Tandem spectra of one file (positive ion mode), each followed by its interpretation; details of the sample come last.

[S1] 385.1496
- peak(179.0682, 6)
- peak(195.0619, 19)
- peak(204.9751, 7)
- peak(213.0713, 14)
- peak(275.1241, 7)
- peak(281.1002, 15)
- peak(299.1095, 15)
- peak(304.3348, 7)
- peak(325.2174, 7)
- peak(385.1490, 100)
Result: Tentative composition C16H26NaO9+. Elutes at 10.8 min.

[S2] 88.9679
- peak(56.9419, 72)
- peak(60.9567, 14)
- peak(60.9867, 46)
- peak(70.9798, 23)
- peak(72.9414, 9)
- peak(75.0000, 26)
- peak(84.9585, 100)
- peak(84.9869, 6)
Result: Likely inorganic or metal-containing ion. Elutes at 10.6 min.

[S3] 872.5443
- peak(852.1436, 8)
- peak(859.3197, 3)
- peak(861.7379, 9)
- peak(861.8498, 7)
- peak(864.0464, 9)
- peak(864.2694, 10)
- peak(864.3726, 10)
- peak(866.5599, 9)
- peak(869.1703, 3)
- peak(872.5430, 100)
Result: Tentative composition C38H82NO20+. A better scan would help confirm this. Elutes at 10.7 min.

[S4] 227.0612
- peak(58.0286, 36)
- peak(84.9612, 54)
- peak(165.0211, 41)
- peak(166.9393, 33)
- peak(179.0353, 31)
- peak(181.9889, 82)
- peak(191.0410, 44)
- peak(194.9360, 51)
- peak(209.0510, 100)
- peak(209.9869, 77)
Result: Tentative composition C8H11N4O2S+. A better scan would help confirm this. Much of the strong signal is not assigned to this ion. Elutes at 10.6 min.

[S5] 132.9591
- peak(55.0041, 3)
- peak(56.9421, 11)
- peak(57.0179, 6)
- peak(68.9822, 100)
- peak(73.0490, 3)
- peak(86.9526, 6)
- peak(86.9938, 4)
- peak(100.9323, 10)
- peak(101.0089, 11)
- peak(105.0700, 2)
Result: Likely inorganic or metal-containing ion. Elutes at 10.2 min.

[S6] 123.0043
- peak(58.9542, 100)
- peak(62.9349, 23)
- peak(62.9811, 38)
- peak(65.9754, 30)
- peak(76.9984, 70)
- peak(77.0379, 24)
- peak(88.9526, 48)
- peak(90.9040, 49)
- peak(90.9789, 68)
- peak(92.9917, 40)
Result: Likely inorganic or metal-containing ion. A better scan would help confirm this. Elutes at 10.2 min.

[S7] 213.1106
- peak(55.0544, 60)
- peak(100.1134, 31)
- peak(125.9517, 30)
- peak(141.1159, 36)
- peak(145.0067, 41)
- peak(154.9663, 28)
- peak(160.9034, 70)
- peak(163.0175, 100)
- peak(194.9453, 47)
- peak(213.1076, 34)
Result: Tentative composition C9H18NaO4+. Another ion of the same compound would help confirm this. Much of the strong signal is not assigned to this ion. Elutes at 11.0 min.

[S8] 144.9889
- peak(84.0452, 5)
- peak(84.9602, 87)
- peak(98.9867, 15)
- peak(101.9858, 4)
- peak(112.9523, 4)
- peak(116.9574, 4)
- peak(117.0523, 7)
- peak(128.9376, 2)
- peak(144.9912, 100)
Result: Likely inorganic or metal-containing ion. Elutes at 10.8 min.

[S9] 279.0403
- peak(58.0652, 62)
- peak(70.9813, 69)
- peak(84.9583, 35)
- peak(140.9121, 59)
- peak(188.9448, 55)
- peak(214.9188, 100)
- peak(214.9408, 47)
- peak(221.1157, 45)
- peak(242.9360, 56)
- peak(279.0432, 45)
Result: Likely inorganic or metal-containing ion. Elutes at 10.5 min.

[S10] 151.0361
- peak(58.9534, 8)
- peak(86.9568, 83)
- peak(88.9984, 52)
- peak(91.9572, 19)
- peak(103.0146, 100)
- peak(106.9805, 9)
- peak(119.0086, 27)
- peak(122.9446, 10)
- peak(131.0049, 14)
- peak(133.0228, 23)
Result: Tentative composition C3H7N2O5+. A better scan would help confirm this. Elutes at 10.0 min.
Fragment ions: 103.0146 = C2H3N2O3+ (loss of CH4O2); 119.0086 = C2H3N2O4+ (loss of CH4O)

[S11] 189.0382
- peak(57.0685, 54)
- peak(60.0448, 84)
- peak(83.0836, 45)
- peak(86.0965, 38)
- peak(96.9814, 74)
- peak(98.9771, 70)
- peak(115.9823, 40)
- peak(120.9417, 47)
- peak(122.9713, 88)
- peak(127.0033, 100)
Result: Likely inorganic or metal-containing ion. Elutes at 10.0 min.

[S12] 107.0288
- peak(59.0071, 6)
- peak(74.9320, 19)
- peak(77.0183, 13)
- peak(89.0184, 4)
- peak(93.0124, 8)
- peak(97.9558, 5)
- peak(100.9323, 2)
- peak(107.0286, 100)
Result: Losses from the precursor: H2O to 89.0184, CH2O to 77.0183. Elutes at 10.2 min.

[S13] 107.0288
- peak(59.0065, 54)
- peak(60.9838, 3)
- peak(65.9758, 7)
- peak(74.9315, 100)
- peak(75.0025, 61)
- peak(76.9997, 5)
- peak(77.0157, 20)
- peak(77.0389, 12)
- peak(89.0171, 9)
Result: Losses from the precursor: CH4O to 75.0025. Elutes at 10.8 min.

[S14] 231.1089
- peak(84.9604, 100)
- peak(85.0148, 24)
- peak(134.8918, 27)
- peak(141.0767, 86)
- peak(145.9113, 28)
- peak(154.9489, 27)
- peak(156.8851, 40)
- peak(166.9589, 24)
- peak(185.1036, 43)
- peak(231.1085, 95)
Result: Losses from the precursor: CH2O2 to 185.1036. Elutes at 10.0 min.

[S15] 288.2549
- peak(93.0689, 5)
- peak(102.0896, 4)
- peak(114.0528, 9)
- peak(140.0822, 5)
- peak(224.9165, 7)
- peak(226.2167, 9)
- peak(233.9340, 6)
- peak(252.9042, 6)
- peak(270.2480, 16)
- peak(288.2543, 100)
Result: Tentative composition C16H34NO3+. Elutes at 10.1 min.

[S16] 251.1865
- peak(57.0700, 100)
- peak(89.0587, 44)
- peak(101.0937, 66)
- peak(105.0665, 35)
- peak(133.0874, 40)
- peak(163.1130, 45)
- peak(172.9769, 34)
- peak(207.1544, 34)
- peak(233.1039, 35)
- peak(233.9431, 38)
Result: C12H27O5+; most likely C12H26O5 as [M+H]+. No structure assigned. Much of the strong signal is not assigned to this ion. Elutes at 10.9 min.

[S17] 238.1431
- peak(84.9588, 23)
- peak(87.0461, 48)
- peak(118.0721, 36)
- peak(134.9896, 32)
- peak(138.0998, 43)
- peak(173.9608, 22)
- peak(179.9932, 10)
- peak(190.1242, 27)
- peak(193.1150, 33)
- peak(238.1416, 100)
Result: Ion formula C11H21NNaO3+; adduct and structure open. Another ion of the same compound would help confirm this. Much of the strong signal is not assigned to this ion. Elutes at 10.6 min.

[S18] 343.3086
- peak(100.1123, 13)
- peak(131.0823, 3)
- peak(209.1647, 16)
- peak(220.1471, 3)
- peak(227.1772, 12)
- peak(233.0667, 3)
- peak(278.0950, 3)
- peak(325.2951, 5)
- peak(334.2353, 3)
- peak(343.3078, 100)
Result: Ion formula C18H39N4O2+; adduct and structure open. A better scan would help confirm this. Elutes at 11.1 min.

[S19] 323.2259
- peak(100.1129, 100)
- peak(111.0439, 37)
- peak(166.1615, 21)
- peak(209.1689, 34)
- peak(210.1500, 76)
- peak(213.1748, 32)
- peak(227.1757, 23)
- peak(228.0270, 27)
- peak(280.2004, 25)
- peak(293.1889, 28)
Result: Unassigned. Elutes at 10.3 min.

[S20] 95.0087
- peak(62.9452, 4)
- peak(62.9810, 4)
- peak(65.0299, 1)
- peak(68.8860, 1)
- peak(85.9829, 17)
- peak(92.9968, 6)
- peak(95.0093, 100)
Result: Likely inorganic or metal-containing ion. Elutes at 10.4 min.

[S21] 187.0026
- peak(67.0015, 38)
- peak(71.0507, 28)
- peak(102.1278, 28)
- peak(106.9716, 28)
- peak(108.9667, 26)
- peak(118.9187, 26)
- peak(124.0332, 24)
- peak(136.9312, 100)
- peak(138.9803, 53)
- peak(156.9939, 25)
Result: Likely inorganic or metal-containing ion. Elutes at 10.4 min.

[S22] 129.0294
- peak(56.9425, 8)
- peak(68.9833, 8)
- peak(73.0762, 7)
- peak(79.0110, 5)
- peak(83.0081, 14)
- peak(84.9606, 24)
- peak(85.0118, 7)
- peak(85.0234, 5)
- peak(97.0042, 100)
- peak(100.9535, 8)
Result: Likely inorganic or metal-containing ion. A better scan would help confirm this. Elutes at 10.8 min.

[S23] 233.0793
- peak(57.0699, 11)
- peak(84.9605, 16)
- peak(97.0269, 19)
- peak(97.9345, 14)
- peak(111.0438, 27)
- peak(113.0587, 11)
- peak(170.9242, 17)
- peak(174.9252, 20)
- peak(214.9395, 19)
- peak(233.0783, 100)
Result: Ion formula C11H14NaO4+; adduct and structure open. Another ion of the same compound would help confirm this. Elutes at 10.3 min.

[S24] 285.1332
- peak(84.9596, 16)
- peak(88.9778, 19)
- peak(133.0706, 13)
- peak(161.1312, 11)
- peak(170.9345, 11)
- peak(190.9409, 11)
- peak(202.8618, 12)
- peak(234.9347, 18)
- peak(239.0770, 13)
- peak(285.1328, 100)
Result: Unassigned. Elutes at 10.0 min.

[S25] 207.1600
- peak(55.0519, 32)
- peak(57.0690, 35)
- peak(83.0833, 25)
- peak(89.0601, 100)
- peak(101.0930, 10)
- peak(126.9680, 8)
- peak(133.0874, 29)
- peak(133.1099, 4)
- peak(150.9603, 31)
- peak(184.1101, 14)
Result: Ion formula C10H23O4+; adduct and structure open. A better scan would help confirm this. Elutes at 10.5 min.

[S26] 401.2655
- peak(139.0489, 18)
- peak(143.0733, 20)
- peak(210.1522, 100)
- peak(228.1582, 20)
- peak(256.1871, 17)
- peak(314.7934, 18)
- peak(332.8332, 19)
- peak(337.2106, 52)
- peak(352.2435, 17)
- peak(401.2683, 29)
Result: Unknown. Elutes at 11.0 min.

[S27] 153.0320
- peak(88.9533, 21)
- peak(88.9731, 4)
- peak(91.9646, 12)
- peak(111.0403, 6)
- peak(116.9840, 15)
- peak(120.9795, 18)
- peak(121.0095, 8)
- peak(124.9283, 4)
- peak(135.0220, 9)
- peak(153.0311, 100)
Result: Likely inorganic or metal-containing ion. Elutes at 10.1 min.

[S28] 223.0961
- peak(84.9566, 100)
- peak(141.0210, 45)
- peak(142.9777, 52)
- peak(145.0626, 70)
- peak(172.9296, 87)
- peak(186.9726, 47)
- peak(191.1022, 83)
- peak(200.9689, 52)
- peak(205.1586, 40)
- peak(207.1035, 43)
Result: Tentative composition C10H16NaO4+. A better scan would help confirm this. Much of the strong signal is not assigned to this ion. Elutes at 10.1 min.

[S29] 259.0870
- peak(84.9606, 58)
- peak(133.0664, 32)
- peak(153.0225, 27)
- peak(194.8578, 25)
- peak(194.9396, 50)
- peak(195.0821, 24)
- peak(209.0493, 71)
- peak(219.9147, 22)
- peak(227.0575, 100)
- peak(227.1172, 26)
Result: Likely metal adduct ion. A better scan would help confirm this. Elutes at 10.6 min.

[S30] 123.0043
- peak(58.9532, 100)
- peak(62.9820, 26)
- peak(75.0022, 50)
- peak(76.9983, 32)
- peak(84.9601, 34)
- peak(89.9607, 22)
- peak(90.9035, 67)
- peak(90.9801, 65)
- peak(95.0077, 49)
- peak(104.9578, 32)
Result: Likely inorganic or metal-containing ion. A better scan would help confirm this. Elutes at 10.8 min.

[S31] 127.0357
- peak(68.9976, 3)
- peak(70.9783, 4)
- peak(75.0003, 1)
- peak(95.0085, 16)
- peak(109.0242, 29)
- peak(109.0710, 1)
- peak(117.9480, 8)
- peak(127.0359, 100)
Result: Likely magnesium adduct ion: MgC3H7N2O2+. A better scan would help confirm this. Elutes at 10.6 min.

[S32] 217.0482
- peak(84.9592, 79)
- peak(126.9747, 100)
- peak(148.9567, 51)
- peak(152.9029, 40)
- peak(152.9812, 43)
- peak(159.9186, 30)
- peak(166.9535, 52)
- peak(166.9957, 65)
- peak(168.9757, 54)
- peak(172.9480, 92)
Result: Likely inorganic or metal-containing ion. Elutes at 10.1 min.

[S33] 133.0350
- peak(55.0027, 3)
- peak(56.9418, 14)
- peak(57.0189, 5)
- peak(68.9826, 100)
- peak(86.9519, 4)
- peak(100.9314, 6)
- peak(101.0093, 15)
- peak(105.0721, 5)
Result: Likely magnesium adduct ion: MgC3H9O4+. Elutes at 11.0 min.

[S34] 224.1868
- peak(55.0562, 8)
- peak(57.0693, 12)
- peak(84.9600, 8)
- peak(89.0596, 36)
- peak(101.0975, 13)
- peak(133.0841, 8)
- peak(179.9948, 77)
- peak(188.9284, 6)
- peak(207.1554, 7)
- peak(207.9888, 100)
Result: Ion formula C10H26NO4+; adduct and structure open. A better scan would help confirm this. Much of the strong signal is not assigned to this ion. Elutes at 10.5 min.

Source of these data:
Sample origin: Mus musculus
Acquired on: 6545 Q-TOF LC/MS
Preparation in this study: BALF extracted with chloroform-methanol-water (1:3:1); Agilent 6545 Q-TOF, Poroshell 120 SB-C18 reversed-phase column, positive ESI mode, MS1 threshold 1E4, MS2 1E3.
Study design: Bronchoalveolar lavage fluid from mice with or without induced acute respiratory distress syndrome (ARDS) was profiled by untargeted LC-MS/MS. ARDS mice received sham, LPS, or engineered extracellular vesicles (IL4 or IL10) treatments, compared with healthy controls.
Health: ARDS
Extract: chloroform-methanol-water (1:3:1)
Treatment: ARDS, sham treatment
Latitude and longitude as deposited: 40.00 N, 83.02 W
Material: bronchoalveolar lavage fluid
Title: Untargeted metabolomics of mice BALF (treatment of ARDS with EVs) (POS mode 1E4 1E3)
